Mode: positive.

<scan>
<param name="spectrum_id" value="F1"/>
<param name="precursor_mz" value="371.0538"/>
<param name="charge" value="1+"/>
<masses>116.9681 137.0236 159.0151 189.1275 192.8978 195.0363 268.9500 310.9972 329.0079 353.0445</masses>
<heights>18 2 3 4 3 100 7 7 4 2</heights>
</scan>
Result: Likely metal adduct ion. Estimated probability 0.78. Observed at 1122 s.

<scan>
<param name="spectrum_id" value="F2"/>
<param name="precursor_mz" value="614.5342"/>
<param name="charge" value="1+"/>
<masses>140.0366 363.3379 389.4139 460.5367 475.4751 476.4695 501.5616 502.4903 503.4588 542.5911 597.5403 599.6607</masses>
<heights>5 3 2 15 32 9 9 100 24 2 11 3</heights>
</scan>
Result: Likely inorganic or metal-containing ion. A better scan would help confirm this. Estimated probability 0.78. Observed at 1114 s.

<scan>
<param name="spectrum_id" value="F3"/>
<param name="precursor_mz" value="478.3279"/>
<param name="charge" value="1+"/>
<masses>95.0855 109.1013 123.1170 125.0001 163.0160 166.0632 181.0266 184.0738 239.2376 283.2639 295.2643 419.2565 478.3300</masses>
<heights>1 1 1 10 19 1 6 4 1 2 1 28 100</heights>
<annotation>"C7H11+" "C8H13+" "" "C2H6O4P+" "C5H8O4P+" "C5H13NO3P+" "C5H10O5P+" "C5H15NO4P+" "C16H31O+" "C18H35O2+" "" "C21H40O6P+ (C3H9N lost)" "C24H49NO6P+ precursor"</annotation>
</scan>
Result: Probably LPC O-16:2, C24H48NO6P, as [M+H]+. Estimated probability 0.73. Observed at 1114 s.

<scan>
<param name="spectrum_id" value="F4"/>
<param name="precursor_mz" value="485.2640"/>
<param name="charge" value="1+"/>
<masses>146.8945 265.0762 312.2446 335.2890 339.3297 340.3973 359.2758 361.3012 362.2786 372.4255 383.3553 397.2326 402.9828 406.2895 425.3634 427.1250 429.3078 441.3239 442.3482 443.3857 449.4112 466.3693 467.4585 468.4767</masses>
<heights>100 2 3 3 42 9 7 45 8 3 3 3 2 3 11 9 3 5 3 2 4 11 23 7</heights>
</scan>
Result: Best ion formula, uncertain: C23H43NaO7P+. A better scan would help confirm this. Some main peaks are unassigned, so the spectrum may be mixed. Observed at 1134 s.

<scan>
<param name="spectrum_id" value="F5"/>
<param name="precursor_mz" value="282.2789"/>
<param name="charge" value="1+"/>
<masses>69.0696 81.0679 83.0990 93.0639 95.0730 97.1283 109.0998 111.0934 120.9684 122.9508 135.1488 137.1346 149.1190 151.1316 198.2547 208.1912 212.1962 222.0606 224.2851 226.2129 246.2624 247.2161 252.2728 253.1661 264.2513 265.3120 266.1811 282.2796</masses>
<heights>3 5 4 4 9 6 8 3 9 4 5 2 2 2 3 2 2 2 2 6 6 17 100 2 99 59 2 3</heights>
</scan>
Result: Best ion formula, uncertain: C18H36NO+. A better scan would help confirm this. Some main peaks are unassigned, so the spectrum may be mixed. Observed at 1122 s.

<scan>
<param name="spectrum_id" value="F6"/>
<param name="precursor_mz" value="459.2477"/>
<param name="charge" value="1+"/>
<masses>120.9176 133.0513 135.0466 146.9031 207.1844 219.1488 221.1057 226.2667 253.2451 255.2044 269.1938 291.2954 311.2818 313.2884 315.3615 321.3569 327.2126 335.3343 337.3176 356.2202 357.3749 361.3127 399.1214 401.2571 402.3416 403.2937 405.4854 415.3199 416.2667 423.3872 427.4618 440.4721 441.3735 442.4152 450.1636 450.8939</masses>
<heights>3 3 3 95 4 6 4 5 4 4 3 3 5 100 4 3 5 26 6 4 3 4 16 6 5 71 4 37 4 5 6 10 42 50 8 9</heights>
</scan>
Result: Best ion formula, uncertain: C21H41NaO7P+. A better scan would help confirm this. Some main peaks are unassigned, so the spectrum may be mixed. Observed at 1120 s.

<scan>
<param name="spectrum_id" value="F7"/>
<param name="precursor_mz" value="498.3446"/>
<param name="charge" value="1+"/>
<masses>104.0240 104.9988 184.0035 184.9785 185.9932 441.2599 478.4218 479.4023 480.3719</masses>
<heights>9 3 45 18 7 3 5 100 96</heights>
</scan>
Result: Best ion formula, uncertain: C24H51NO7P+. The selected precursor is its M+2 isotope peak. Observed at 1136 s.

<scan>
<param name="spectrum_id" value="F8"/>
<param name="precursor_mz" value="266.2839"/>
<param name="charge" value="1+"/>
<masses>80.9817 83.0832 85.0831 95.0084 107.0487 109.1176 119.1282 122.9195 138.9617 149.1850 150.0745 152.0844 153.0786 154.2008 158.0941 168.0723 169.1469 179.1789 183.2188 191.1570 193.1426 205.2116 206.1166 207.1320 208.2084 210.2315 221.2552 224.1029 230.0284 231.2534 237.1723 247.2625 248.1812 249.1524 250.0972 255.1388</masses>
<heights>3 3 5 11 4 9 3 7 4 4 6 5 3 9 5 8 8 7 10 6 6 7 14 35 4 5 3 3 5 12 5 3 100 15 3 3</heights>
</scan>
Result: Best ion formula, uncertain: C18H36N+. A better scan would help confirm this. Some main peaks are unassigned, so the spectrum may be mixed. Observed at 1124 s.

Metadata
Species: Homo sapiens
Instrument: LTQ Orbitrap Velos
Run details: time: 0 hours; material: Calu-3 2B4 cells; method: lipidomics, positive mode; treatment: MERS-CoV delta4b mutant infection
Study: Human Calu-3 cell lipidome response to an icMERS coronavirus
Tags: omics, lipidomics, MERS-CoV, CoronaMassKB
